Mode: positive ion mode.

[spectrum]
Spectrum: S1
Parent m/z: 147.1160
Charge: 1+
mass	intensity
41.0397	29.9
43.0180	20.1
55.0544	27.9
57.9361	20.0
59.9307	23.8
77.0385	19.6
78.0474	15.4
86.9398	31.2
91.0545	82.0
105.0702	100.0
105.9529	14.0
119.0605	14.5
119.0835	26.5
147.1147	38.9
Mass differences fit C2H4 to 119.0835, C4H8 to 91.0545. By mass alone: 91.0545 C7H7+, 77.0385 C6H5+, 55.0544 C4H7+. Possible markers: 91.0545 (benzyl or tropylium).

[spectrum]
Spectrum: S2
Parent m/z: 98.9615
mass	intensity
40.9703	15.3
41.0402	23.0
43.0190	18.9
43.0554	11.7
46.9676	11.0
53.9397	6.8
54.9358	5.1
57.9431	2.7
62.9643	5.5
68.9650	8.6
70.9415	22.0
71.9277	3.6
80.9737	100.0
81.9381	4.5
Likely inorganic or metal-containing ion.

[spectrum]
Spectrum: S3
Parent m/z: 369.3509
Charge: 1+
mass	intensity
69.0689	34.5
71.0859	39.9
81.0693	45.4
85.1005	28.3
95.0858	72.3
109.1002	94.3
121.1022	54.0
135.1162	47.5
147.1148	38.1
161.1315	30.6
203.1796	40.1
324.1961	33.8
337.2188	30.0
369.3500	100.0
By mass alone: 135.1162 C10H15+, 95.0858 C7H11+, 81.0693 C6H9+, 71.0859 C5H11+.

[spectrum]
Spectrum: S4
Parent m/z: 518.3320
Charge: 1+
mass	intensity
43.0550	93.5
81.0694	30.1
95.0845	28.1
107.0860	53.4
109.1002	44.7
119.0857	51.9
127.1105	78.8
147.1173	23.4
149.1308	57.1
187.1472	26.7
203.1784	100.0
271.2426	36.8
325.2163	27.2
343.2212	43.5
By mass alone: 119.0857 C9H11+, 81.0694 C6H9+.

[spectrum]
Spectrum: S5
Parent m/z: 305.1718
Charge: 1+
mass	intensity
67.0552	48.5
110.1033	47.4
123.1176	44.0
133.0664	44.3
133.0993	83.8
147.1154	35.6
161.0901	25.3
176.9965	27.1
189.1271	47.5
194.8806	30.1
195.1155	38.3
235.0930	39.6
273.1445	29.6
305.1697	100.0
Mass differences fit CH4O to 273.1445.

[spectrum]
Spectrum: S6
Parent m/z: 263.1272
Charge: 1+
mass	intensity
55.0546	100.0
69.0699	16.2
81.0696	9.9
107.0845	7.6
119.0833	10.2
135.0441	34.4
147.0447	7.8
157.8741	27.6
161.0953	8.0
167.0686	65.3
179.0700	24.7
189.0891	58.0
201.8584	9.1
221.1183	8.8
By mass alone: 81.0696 C6H9+, 69.0699 C5H9+, 55.0546 C4H7+.

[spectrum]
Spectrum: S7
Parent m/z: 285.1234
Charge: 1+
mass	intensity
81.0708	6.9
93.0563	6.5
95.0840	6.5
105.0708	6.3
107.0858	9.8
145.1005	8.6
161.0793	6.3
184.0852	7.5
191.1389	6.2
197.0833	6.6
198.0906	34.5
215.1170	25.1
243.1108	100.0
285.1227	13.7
C16H17N2O3+; most likely C16H16N2O3 as [M+H]+. No structure assigned.

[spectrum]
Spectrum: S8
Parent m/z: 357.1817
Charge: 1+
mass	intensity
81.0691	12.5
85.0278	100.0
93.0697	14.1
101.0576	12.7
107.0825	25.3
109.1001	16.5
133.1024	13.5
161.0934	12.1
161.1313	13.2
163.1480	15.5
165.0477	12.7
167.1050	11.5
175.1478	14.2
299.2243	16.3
By mass alone: 163.1480 C12H19+, 93.0697 C7H9+, 85.0278 C4H5O2+.

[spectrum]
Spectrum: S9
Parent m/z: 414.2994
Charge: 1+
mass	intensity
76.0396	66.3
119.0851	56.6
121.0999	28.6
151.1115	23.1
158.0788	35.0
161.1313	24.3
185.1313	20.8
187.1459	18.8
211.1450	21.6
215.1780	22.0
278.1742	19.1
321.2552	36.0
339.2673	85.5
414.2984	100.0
Tentative composition C26H40NO3+.
Candidates for C26H41NO4 [M+H-H2O]+, with the chance of each: CC(CCC(=O)NCC(=O)O)C1CCC2C3CC=C4CC(O)CCC4(C)C3CCC12C: 18%; not listed: 82%
Fragment ions: m/z 76.0396 C2H6NO2+; m/z 119.0851 C9H11+; m/z 151.1115 C10H15O+; m/z 161.1313 C12H17+; m/z 185.1313 C14H17+; m/z 278.1742 C16H24NO3+; m/z 339.2673 C24H35O+; m/z 414.2984 precursor

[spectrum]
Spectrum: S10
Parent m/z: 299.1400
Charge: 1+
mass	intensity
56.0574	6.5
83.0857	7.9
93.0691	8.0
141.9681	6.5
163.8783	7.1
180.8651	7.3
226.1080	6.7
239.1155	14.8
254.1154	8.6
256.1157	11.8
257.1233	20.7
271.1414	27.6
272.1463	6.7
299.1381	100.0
By mass alone: 83.0857 C6H11+.

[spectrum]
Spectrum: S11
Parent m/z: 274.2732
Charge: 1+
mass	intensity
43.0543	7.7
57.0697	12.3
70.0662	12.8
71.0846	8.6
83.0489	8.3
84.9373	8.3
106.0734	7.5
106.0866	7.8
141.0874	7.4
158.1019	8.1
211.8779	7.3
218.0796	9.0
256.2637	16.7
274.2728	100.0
By mass alone: 57.0697 C4H9+, 43.0543 C3H7+.

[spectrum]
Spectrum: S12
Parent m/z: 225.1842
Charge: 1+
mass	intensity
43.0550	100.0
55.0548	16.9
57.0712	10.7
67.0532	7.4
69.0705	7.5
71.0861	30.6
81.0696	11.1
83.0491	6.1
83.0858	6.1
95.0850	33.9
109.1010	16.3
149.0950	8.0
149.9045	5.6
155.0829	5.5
Tentative composition C14H25O2+. This spectrum alone may not be enough to confirm it.
Fragment ions: m/z 43.0550 C3H7+; m/z 55.0548 C4H7+; m/z 67.0532 C5H7+; m/z 69.0705 C5H9+; m/z 71.0861 C5H11+; m/z 81.0696 C6H9+; m/z 83.0491 C5H7O+; m/z 83.0858 C6H11+; m/z 95.0850 C7H11+; m/z 109.1010 C8H13+

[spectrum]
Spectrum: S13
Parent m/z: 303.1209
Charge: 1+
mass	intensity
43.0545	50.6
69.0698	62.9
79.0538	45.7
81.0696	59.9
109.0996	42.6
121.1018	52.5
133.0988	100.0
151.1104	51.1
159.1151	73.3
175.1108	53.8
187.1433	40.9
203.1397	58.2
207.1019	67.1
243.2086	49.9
By mass alone: 81.0696 C6H9+, 79.0538 C6H7+, 69.0698 C5H9+, 43.0545 C3H7+.

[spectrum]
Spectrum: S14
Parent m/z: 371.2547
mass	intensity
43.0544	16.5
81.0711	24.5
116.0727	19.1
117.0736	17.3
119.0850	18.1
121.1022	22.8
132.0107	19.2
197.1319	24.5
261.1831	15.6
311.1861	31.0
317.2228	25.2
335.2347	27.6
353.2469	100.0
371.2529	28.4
Mass differences fit 3 H2O to 317.2228. By mass alone: 119.0850 C9H11+, 43.0544 C3H7+.

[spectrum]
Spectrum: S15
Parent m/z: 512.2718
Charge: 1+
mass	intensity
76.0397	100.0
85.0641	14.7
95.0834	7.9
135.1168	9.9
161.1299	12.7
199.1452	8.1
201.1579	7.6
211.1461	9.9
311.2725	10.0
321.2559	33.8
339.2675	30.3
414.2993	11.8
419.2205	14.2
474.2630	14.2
By mass alone: 135.1168 C10H15+, 76.0397 C2H6NO2+.

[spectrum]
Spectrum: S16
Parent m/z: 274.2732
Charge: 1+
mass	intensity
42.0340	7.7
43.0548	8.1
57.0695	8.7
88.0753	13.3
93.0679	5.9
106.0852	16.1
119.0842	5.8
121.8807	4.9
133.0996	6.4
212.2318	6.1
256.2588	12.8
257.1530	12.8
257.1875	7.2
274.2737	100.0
By mass alone: 88.0753 C4H10NO+, 57.0695 C4H9+, 42.0340 C2H4N+.

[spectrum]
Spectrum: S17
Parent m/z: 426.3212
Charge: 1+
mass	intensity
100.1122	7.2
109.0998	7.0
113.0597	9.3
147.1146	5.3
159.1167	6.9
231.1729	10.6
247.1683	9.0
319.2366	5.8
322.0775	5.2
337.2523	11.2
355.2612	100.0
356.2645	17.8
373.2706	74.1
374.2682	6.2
The ion is C24H44NO5+.

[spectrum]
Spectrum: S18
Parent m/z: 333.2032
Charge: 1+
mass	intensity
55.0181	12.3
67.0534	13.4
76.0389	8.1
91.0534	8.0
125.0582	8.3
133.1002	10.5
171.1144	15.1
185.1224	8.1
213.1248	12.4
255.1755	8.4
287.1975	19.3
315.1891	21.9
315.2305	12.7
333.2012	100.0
Tentative composition C18H30NaO4+. This spectrum alone may not be enough to confirm it.

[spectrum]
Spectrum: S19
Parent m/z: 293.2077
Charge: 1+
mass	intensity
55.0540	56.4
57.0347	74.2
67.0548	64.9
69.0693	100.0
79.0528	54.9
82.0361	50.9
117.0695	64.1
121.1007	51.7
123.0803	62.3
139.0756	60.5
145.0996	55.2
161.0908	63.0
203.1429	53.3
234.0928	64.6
By mass alone: 55.0540 C4H7+.

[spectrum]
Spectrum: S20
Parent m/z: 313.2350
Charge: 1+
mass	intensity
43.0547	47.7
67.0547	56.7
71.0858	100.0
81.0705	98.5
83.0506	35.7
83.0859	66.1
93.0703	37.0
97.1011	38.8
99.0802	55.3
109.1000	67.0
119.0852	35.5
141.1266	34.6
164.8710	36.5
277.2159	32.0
By mass alone: 99.0802 C6H11O+, 97.1011 C7H13+, 83.0859 C6H11+, 71.0858 C5H11+.

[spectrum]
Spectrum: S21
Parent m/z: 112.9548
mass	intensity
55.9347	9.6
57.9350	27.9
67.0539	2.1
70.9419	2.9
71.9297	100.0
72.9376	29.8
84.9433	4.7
Likely inorganic or metal-containing ion.

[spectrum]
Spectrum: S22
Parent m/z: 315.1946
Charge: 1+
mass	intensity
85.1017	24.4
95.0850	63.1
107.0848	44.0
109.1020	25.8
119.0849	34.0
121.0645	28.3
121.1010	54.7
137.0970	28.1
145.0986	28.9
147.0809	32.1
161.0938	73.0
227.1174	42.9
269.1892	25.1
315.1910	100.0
Mass differences fit CH2O2 to 269.1892. By mass alone: 121.1010 C9H13+, 121.0645 C8H9O+, 119.0849 C9H11+, 95.0850 C7H11+.

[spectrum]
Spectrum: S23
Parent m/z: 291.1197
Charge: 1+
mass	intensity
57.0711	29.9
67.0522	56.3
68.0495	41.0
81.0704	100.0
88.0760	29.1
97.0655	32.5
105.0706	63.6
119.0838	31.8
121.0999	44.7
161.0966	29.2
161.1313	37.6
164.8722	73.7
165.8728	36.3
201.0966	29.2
By mass alone: 88.0760 C4H10NO+, 68.0495 C4H6N+.

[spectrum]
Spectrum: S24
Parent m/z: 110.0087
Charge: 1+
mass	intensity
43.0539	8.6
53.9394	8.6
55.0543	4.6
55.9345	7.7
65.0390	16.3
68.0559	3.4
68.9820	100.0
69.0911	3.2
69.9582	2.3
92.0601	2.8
Likely inorganic or metal-containing ion.

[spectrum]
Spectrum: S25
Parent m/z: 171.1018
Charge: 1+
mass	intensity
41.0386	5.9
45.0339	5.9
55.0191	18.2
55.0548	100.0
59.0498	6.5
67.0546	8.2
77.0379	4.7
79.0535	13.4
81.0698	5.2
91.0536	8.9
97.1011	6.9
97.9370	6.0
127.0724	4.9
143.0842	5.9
C9H15O3+; most likely C9H14O3 as [M+H]+. No structure assigned.
Fragment ions: m/z 41.0386 C3H5+; m/z 45.0339 C2H5O+; m/z 55.0548 C4H7+; m/z 59.0498 C3H7O+; m/z 67.0546 C5H7+; m/z 77.0379 C6H5+; m/z 79.0535 C6H7+; m/z 81.0698 C6H9+; m/z 91.0536 C7H7+; m/z 97.1011 C7H13+

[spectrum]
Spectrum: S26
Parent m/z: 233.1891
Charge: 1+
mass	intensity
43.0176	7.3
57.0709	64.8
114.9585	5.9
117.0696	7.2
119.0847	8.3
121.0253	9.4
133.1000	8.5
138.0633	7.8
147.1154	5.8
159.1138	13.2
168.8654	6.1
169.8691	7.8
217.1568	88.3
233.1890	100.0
Tentative composition C16H25O+. This spectrum alone may not be enough to confirm it.

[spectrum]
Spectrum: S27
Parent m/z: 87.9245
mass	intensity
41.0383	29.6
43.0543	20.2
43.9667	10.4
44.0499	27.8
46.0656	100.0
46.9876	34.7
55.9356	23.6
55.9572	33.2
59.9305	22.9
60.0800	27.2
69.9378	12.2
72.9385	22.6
Mass differences fit CO to 59.9305.

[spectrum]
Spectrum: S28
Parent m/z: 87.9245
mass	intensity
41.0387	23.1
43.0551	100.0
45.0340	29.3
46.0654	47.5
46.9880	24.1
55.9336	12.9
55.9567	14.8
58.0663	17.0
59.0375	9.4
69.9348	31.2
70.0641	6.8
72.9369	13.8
No confident match or formula.

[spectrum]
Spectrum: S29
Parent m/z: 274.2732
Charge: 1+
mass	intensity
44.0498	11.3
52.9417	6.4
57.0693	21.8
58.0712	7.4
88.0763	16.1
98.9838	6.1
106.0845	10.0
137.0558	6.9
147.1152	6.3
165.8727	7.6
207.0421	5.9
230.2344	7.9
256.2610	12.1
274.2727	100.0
By mass alone: 57.0693 C4H9+, 44.0498 C2H6N+.

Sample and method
Organism: Homo sapiens
Mass spectrometer: 6545 Q-TOF LC/MS
Study: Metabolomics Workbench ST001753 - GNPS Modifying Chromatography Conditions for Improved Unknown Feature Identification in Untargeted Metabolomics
Keywords: GNPS
